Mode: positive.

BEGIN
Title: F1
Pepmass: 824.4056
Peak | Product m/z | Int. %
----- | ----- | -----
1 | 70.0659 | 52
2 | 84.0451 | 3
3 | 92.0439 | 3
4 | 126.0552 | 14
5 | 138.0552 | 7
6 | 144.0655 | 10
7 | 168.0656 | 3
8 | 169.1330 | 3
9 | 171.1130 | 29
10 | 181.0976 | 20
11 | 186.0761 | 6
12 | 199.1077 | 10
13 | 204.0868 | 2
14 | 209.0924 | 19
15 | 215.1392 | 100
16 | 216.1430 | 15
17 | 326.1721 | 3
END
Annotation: Fragments with one fitting formula: 144.0655 C6H10NO3+, 138.0552 C7H8NO2+, 126.0552 C6H8NO2+, 70.0659 C4H8N+. Retention time: 8.1 min.

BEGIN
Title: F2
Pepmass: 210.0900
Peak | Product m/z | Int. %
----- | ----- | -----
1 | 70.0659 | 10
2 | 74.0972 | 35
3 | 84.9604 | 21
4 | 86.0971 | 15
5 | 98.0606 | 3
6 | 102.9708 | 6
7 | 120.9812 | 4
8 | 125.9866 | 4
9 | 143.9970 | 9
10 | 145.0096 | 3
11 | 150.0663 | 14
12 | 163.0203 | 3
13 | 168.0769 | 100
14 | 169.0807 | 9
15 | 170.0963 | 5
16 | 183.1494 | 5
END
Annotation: Fragments with one fitting formula: 170.0963 C12H12N+, 86.0971 C5H12N+, 74.0972 C4H12N+, 70.0659 C4H8N+. Retention time: 8.3 min.

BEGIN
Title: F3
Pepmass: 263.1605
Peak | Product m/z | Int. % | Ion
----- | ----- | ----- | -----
1 | 57.0707 | 4 | C4H9+
2 | 59.0500 | 4 | 
3 | 62.9825 | 6 | 
4 | 74.0972 | 100 | C4H12N+
5 | 75.1003 | 4 | 
6 | 86.0607 | 4 | C4H8NO+
7 | 98.0602 | 4 | C5H8NO+
8 | 99.0447 | 6 | C5H7O2+
9 | 100.0763 | 36 | C5H10NO+
10 | 113.0600 | 28 | C6H9O2+
11 | 114.0552 | 5 | C5H8NO2+
12 | 120.0810 | 17 | C8H10N+
13 | 128.0709 | 7 | C6H10NO2+
14 | 144.0656 | 7 | C6H10NO3+
15 | 149.0231 | 14 | 
16 | 172.0608 | 34 | 
17 | 198.1125 | 4 | C10H16NO3+ (loss of CH7NO2)
18 | 199.1676 | 4 | 
19 | 216.0245 | 15 | 
20 | 219.1741 | 19 | 
21 | 225.0432 | 23 | 
22 | 261.1307 | 34 | 
END
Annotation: Ion formula probably C11H23N2O5+. Retention time: 7.4 min.

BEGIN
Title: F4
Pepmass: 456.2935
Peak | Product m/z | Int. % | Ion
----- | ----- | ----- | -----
1 | 70.0659 | 100 | C4H8N+
2 | 74.0973 | 11 | C4H12N+
3 | 112.0872 | 20 | C5H10N3+
4 | 141.0661 | 32 | C6H9N2O2+
5 | 142.0865 | 12 | C7H12NO2+
6 | 169.0971 | 13 | C8H13N2O2+
7 | 183.1493 | 33 | C10H19N2O+
8 | 184.1076 | 7 | 
9 | 187.1077 | 50 | C8H15N2O3+
10 | 192.1131 | 20 | C10H14N3O+
11 | 211.1447 | 7 | C11H19N2O2+
12 | 212.1026 | 26 | C7H12N6O2+•
13 | 228.1698 | 16 | 
14 | 229.1295 | 30 | C9H17N4O3+
15 | 263.1142 | 11 | 
16 | 281.1609 | 30 | C13H21N4O3+
17 | 301.1418 | 6 | 
18 | 309.1563 | 48 | C14H21N4O4+
19 | 394.2444 | 7 | 
20 | 410.2523 | 27 | C18H32N7O4+ (loss of C2H6O)
21 | 411.2549 | 6 | 
22 | 456.2905 | 27 | precursor
END
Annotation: C20H38N7O5+; most likely C20H37N7O5 as [M+H]+. No structure assigned. Class: Polypeptides. Retention time: 8.3 min.

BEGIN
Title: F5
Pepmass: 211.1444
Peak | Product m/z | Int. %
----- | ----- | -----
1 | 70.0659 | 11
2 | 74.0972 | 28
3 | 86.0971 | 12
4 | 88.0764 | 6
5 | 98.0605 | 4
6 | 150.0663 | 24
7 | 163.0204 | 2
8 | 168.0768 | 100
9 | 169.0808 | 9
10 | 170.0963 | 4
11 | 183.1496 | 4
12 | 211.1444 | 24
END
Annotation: C11H19N2O2+; most likely C11H18N2O2 as [M+H]+. No structure assigned. Retention time: 8.3 min.

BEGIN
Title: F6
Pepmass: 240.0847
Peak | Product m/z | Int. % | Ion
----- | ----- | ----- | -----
1 | 57.0707 | 7 | C4H9+
2 | 71.0864 | 5 | C5H11+
3 | 72.0817 | 10 | C4H10N+
4 | 74.0972 | 6 | C4H12N+
5 | 81.0705 | 6 | C6H9+
6 | 83.0863 | 6 | C6H11+
7 | 89.0604 | 54 | C4H9O2+
8 | 95.0860 | 5 | C7H11+
9 | 101.0601 | 5 | C5H9O2+
10 | 108.0425 | 100 | C4H7NNaO+
11 | 122.0213 | 5 | C4H5NNaO2+
12 | 133.0862 | 18 | C6H13O3+
13 | 146.9614 | 6 | 
14 | 148.9772 | 22 | 
15 | 150.0527 | 27 | C6H9NNaO2+ (loss of C3H6O3)
16 | 168.0632 | 5 | C6H11NNaO3+ (loss of C3H4O2)
17 | 176.9593 | 20 | 
18 | 194.0424 | 5 | C7H9NNaO4+ (loss of C2H6O)
19 | 195.1236 | 10 | 
20 | 197.1287 | 14 | 
21 | 200.2012 | 5 | 
22 | 238.1802 | 15 | 
END
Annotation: Ion formula probably C9H15NNaO5+. Retention time: 7.4 min.

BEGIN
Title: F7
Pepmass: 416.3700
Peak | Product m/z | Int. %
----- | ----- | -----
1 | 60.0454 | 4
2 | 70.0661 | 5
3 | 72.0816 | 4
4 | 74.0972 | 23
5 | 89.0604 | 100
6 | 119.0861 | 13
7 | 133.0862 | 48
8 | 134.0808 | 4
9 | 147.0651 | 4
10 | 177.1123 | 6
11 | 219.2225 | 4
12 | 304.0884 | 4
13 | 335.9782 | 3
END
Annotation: Fragments with one fitting formula: 133.0862 C6H13O3+, 119.0861 C9H11+, 89.0604 C4H9O2+, 74.0972 C4H12N+. Retention time: 8.2 min.

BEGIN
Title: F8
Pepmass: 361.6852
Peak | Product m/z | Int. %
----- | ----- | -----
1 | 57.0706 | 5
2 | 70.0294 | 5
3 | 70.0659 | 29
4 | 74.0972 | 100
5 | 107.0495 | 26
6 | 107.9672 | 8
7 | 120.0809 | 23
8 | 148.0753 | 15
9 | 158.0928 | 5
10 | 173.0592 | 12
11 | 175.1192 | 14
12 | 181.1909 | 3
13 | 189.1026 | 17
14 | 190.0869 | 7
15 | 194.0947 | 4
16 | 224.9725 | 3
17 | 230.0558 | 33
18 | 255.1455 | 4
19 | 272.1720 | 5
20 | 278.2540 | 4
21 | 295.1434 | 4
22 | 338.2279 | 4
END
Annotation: Fragments with one fitting formula: 120.0809 C8H10N+, 107.0495 C7H7O+, 74.0972 C4H12N+, 70.0659 C4H8N+. Retention time: 7.9 min.

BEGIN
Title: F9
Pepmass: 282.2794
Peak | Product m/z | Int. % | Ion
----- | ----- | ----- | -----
1 | 57.0708 | 28 | C4H9+
2 | 69.0708 | 31 | C5H9+
3 | 71.0863 | 24 | C5H11+
4 | 74.0972 | 35 | C4H12N+
5 | 81.0705 | 27 | C6H9+
6 | 83.0861 | 30 | C6H11+
7 | 85.1017 | 7 | C6H13+
8 | 89.0603 | 43 | 
9 | 92.0385 | 7 | 
10 | 93.0705 | 7 | C7H9+
11 | 95.0861 | 29 | C7H11+
12 | 97.1017 | 21 | C7H13+
13 | 107.0859 | 9 | C8H11+
14 | 109.1015 | 10 | C8H13+
15 | 111.0806 | 8 | C7H11O+
16 | 121.1014 | 7 | C9H13+
17 | 133.0860 | 10 | 
18 | 135.1171 | 20 | C10H15+
19 | 149.0234 | 97 | 
20 | 149.1327 | 7 | C11H17+
21 | 150.0269 | 100 | 
22 | 151.0276 | 8 | 
END
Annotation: Ion formula probably C18H36NO+. Retention time: 6.1 min.

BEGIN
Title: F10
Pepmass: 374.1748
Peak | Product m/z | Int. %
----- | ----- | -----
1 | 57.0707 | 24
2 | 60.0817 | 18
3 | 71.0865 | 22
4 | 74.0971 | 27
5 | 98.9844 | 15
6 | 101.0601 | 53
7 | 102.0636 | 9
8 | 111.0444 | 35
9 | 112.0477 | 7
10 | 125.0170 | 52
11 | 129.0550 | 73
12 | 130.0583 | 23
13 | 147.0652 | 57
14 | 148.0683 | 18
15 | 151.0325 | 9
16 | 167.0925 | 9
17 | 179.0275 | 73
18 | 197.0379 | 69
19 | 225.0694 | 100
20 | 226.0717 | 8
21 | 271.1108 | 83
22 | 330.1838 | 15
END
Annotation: Fragments with one fitting formula: 129.0550 C6H9O3+, 111.0444 C6H7O2+, 101.0601 C5H9O2+, 74.0971 C4H12N+, 60.0817 C3H10N+, 57.0707 C4H9+. Retention time: 7.7 min.

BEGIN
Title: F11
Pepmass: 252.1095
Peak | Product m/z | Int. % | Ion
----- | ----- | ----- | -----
1 | 59.0500 | 10 | C3H7O+
2 | 70.0659 | 4 | 
3 | 74.0972 | 5 | 
4 | 86.0971 | 21 | 
5 | 89.0603 | 4 | 
6 | 98.0605 | 5 | C5H8NO+
7 | 98.9847 | 6 | 
8 | 178.0725 | 100 | C7H8N5O+ (loss of C3H6O2)
9 | 179.0762 | 9 | 
10 | 206.0660 | 6 | 
11 | 211.1443 | 21 | 
12 | 212.1452 | 6 | 
13 | 250.1806 | 4 | 
14 | 252.1085 | 6 | precursor
END
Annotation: Ion formula probably C10H14N5O3+. This spectrum alone may not be enough to confirm it. Retention time: 8.1 min.
Ranked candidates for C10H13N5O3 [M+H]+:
  Deoxyadenosine, Nc1ncnc2c1ncn2C1CC(O)C(CO)O1, p=0.29
  something else, p=0.71

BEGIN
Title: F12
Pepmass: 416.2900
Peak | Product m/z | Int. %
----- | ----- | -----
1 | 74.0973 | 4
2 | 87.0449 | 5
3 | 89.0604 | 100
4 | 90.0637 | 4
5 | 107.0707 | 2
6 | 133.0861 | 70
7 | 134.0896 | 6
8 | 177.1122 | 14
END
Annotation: Fragments with one fitting formula: 133.0861 C6H13O3+, 89.0604 C4H9O2+. Retention time: 8.2 min.

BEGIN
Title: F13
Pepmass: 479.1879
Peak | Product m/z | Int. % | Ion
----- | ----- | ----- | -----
1 | 74.0971 | 13 | C4H12N+
2 | 84.0451 | 3 | 
3 | 88.0764 | 8 | C4H10NO+
4 | 98.0608 | 7 | C5H8NO+
5 | 126.0551 | 29 | C6H8NO2+
6 | 138.0551 | 100 | C7H8NO2+
7 | 139.0584 | 7 | 
8 | 144.0657 | 22 | C6H10NO3+
9 | 168.0658 | 33 | C8H10NO3+
10 | 186.0761 | 14 | C8H12NO4+
11 | 204.0863 | 10 | 
END
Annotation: [M+H-H2O]+ of C19H32N2O13; probably (NAG)(NAM)-None, CC(=O)NC1C(OC2C(CO)OC(O)C(NC(C)=O)C2OC(C)C(=O)O)OC(CO)C(O)C1O or a near isomer. Retention time: 6.8 min.
Ranked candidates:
  (NAG)(NAM)-None, CC(=O)NC1C(OC2C(CO)OC(O)C(NC(C)=O)C2OC(C)C(=O)O)OC(CO)C(O)C1O as [M+H-H2O]+, p=0.47
  (NAG)(anNAM)-None, CC(=O)NC1C(OC2C3COC(O3)C(NC(C)=O)C2OC(C)C(=O)O)OC(CO)C(O)C1O as [M+H]+, p=0.07
  beta-MurNAc-(1->4)-GlcpNAc, CC(=O)NC1C(O)OC(CO)C(OC2OC(CO)C(O)C(OC(C)C(=O)O)C2NC(C)=O)C1O as [M+H-H2O]+, p=0.07
  CC(=O)NC1C(OC(=O)C(C)OC2C(O)C(CO)OC(O)C2NC(C)=O)OC(CO)C(O)C1O as [M+H-H2O]+, p=0.03
  something else, p=0.36

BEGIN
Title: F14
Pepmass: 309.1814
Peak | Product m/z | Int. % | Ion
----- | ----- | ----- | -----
1 | 57.0707 | 1 | C4H9+
2 | 59.0500 | 3 | C3H7O+
3 | 71.0864 | 1 | 
4 | 74.0972 | 4 | C4H12N+
5 | 92.0439 | 1 | 
6 | 93.0372 | 1 | 
7 | 113.0600 | 1 | 
8 | 149.0235 | 17 | C8H5O3+
9 | 150.0268 | 2 | 
10 | 175.1231 | 15 | C11H15N2+
11 | 176.1262 | 2 | 
12 | 177.0535 | 1 | 
13 | 178.9507 | 1 | 
14 | 309.1808 | 100 | precursor
END
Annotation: Ion formula probably C16H25N2O4+. Retention time: 7.9 min.

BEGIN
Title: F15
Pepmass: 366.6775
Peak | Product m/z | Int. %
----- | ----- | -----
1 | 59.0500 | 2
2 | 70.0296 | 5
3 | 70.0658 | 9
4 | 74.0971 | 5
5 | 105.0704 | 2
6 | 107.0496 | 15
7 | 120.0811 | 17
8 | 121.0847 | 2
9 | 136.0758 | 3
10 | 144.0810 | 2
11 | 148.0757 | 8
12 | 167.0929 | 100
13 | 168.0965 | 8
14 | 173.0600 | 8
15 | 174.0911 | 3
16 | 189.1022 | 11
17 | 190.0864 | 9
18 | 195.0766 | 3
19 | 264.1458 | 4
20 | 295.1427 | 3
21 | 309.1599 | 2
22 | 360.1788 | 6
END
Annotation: Fragments with one fitting formula: 120.0811 C8H10N+, 107.0496 C7H7O+, 70.0658 C4H8N+. Retention time: 7.8 min.

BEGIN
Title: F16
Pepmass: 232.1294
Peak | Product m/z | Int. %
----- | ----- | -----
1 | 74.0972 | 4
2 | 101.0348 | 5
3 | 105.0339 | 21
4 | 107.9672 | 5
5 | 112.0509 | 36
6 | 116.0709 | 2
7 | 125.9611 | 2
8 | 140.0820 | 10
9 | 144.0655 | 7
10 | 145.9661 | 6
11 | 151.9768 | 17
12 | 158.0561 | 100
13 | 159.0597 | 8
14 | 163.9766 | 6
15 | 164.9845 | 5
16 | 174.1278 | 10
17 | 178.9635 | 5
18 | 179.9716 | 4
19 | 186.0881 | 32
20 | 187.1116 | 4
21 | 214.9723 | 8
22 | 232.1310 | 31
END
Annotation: Losses from the precursor: C2H6O to 186.0881. Fragments with one fitting formula: 144.0655 C6H10NO3+, 140.0820 C6H10N3O+, 112.0509 C4H6N3O+. Retention time: 7.7 min.

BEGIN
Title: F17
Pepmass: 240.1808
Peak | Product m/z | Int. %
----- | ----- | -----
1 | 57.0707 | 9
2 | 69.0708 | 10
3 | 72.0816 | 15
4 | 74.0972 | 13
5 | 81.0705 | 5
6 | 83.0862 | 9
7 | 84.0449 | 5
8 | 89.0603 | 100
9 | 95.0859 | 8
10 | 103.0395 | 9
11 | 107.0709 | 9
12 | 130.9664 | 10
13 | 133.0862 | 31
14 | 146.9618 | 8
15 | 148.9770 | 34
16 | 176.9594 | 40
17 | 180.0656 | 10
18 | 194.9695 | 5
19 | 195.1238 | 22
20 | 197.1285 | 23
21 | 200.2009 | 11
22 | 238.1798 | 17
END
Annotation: C10H26NO5+; most likely C10H22O5 as [M+NH4]+. No structure assigned. Retention time: 7.3 min.

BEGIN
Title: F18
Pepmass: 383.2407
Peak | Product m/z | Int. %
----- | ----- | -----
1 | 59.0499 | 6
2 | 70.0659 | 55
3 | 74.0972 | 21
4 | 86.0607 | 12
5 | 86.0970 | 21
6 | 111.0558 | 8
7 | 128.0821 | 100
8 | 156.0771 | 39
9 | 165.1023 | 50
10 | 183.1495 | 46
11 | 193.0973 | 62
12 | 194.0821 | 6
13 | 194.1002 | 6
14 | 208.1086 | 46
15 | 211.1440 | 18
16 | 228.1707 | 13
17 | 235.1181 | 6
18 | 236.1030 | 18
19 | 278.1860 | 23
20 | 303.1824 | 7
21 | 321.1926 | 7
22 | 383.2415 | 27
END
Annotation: Fragments with one fitting formula: 156.0771 C6H10N3O2+, 128.0821 C5H10N3O+, 111.0558 C5H7N2O+, 86.0970 C5H12N+, 86.0607 C4H8NO+, 74.0972 C4H12N+, 70.0659 C4H8N+, 59.0499 C3H7O+. Ranked ion formulas (unconfirmed): C17H31N6O4+, score 0.26. Retention time: 8.0 min.

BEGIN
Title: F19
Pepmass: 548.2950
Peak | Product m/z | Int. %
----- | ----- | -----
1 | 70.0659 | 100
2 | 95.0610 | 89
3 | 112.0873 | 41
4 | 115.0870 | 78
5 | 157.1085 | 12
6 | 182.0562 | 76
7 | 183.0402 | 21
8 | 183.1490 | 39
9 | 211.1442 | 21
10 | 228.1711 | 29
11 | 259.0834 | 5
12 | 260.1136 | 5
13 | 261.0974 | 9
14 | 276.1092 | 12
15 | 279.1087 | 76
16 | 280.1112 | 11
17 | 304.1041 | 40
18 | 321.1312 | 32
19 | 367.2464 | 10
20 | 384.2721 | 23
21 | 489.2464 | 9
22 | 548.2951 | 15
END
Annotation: Fragments with one fitting formula: 157.1085 C6H13N4O+, 115.0870 C5H11N2O+, 112.0873 C5H10N3+, 95.0610 C5H7N2+, 70.0659 C4H8N+. Retention time: 8.3 min.

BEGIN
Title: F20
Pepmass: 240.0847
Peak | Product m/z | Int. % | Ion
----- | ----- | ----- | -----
1 | 57.0708 | 3 | 
2 | 72.0815 | 3 | 
3 | 74.0971 | 5 | C4H12N+
4 | 89.0603 | 22 | C4H9O2+
5 | 95.0860 | 3 | 
6 | 108.0425 | 100 | C4H7NNaO+
7 | 109.0459 | 5 | 
8 | 113.0600 | 2 | 
9 | 122.0214 | 7 | C4H5NNaO2+
10 | 133.0862 | 9 | C6H13O3+
11 | 146.9614 | 3 | 
12 | 148.9772 | 10 | 
13 | 150.0527 | 28 | C6H9NNaO2+ (loss of C3H6O3)
14 | 164.0571 | 5 | 
15 | 168.0638 | 6 | C6H11NNaO3+ (loss of C3H4O2)
16 | 176.9594 | 8 | 
17 | 182.1173 | 3 | 
18 | 194.0423 | 8 | C7H9NNaO4+ (loss of C2H6O)
19 | 195.1236 | 5 | 
20 | 197.1287 | 6 | 
21 | 200.2013 | 3 | 
22 | 238.1801 | 3 | 
END
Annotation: Ion formula probably C9H15NNaO5+. Retention time: 7.8 min.

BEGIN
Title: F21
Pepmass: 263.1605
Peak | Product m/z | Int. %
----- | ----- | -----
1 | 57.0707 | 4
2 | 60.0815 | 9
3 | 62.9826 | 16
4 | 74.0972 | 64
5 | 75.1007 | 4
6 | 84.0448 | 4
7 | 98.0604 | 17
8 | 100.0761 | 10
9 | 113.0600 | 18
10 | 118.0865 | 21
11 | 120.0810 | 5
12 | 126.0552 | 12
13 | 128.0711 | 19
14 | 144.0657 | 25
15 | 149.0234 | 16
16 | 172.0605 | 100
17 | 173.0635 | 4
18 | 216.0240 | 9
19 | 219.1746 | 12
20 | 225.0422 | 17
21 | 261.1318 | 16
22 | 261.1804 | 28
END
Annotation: Ion formula probably C11H23N2O5+. Retention time: 7.8 min.

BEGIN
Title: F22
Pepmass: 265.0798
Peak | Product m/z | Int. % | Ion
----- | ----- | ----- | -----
1 | 57.0707 | 3 | 
2 | 71.0499 | 2 | 
3 | 73.0291 | 4 | 
4 | 74.0972 | 11 | C4H12N+
5 | 81.0705 | 3 | 
6 | 89.0601 | 2 | 
7 | 95.0863 | 4 | 
8 | 113.0599 | 11 | C6H9O2+
9 | 113.9641 | 3 | 
10 | 117.0549 | 4 | 
11 | 137.9707 | 2 | 
12 | 149.0323 | 16 | C5H6N2NaO2+
13 | 150.0775 | 100 | C5H12NO4+
14 | 151.0806 | 4 | 
15 | 160.9873 | 3 | 
16 | 219.0297 | 6 | 
17 | 219.1738 | 6 | 
18 | 221.0331 | 2 | 
19 | 225.0430 | 9 | 
20 | 243.0435 | 11 | 
21 | 265.0802 | 3 | precursor
END
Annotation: Ion formula probably C10H14N2NaO5+. Retention time: 6.8 min.

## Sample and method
Source: Theonella swinhoei
Instrument: Q Exactive
Study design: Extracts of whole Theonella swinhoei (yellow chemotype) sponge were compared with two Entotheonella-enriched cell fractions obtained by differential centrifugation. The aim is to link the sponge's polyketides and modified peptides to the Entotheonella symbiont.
Strain: yellow chemotype
Material: whole sponge
Dataset: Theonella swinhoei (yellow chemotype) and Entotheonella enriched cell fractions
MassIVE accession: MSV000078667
